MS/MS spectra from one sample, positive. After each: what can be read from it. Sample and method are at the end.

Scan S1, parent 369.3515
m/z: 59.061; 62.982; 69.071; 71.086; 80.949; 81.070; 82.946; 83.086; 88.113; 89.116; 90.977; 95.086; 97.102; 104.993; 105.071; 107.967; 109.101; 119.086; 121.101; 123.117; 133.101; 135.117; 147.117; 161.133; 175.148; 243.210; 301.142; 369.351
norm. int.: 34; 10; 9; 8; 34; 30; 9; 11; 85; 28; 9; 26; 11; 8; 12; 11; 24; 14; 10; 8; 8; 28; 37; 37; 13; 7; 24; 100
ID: Tentative composition C27H45+. RT = 957 s

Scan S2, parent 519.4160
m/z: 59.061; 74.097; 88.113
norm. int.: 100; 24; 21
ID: Formula candidates: C31H55N2O4+ (69% of fragment height). Top candidate: [M+H]+ of C31H54N2O4. Assuming C31H55N2O4+: assigned ions: 88.113 C5H14N+, 74.097 C4H12N+, 59.061 C2H7N2+. RT = 957 s

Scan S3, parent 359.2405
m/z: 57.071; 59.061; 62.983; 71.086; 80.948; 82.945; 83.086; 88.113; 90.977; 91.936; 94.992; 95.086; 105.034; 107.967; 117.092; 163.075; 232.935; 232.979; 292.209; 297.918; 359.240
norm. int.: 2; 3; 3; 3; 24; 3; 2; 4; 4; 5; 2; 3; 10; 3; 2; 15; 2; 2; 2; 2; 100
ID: Ion formula C17H36NaO6+; adduct and structure open. Another ion of the same compound would help confirm this. RT = 977 s

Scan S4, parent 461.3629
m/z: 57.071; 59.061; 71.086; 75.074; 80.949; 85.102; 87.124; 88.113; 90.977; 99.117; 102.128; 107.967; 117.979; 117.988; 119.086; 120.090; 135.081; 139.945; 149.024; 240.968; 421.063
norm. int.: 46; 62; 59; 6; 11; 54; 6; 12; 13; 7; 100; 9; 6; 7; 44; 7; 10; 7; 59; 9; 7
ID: Ion C29H49O4+, likely [M+H]+ of C29H48O4; structure open. RT = 983 s.
Fragment ions: 57.071 = C4H9+; 71.086 = C5H11+; 85.102 = C6H13+; 99.117 = C7H15+; 119.086 = C9H11+; 135.081 = C9H11O+; 149.024 = C8H5O3+

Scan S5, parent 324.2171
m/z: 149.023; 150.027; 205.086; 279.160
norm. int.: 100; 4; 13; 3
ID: [M+NH4]+ of C18H26O4; a weak lead is 2-O-(3-methylbutyl) 1-O-pentyl benzene-1,2-dicarboxylate, CCCCCOC(=O)c1ccccc1C(=O)OCCC(C)C or something close to it. Class: Benzene and substituted derivatives. RT = 991 s.
Fragment ions: 149.023 = C8H5O3+

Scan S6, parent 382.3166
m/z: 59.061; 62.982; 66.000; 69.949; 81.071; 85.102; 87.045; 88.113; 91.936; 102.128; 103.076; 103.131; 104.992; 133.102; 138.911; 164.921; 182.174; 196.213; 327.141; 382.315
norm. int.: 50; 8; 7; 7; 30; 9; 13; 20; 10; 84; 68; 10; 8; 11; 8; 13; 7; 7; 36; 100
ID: Small ions: 133.102 C10H13+, 102.128 C6H16N+, 88.113 C5H14N+, 87.045 C4H7O2+, 85.102 C6H13+, 81.071 C6H9+, 59.061 C2H7N2+. Formula candidates: C20H40N5O2+ (56% of fragment height). RT = 1002 s

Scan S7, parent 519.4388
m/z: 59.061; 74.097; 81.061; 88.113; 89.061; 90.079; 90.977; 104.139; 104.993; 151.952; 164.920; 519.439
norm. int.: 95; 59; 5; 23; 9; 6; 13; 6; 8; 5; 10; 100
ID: Ion formula C31H60NaO4+; adduct and structure open. Another ion of the same compound would help confirm this. Some main peaks are unassigned, so the spectrum may be mixed. RT = 1005 s

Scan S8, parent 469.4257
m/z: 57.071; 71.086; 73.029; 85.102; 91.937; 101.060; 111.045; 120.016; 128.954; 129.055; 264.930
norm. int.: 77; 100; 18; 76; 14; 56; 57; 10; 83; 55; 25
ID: Small ions: 111.045 C6H7O2+, 101.060 C5H9O2+, 85.102 C6H13+, 73.029 C3H5O2+, 71.086 C5H11+, 57.071 C4H9+. RT = 1010 s

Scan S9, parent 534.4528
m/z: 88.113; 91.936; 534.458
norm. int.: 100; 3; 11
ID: Small ions: 88.113 C5H14N+. Formula candidates: C33H60NO4+ (52% of fragment height). RT = 1011 s

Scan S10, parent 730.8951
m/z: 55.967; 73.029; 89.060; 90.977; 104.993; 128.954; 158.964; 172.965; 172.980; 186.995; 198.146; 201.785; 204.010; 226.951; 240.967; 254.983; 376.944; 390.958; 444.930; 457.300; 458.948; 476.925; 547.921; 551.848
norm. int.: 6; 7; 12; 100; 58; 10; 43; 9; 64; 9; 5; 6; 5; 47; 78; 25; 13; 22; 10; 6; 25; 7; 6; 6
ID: Small ions: 89.060 C4H9O2+, 73.029 C3H5O2+. RT = 1011 s

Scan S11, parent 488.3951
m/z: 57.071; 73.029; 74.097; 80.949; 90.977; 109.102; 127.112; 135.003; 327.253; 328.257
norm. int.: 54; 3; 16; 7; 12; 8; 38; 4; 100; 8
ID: Tentative composition C27H54NO6+. RT = 1038 s.
Fragment ions: 57.071 = C4H9+; 109.102 = C8H13+; 127.112 = C8H15O+; 327.253 = C19H35O4+

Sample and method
Species: Homo sapiens
Sample: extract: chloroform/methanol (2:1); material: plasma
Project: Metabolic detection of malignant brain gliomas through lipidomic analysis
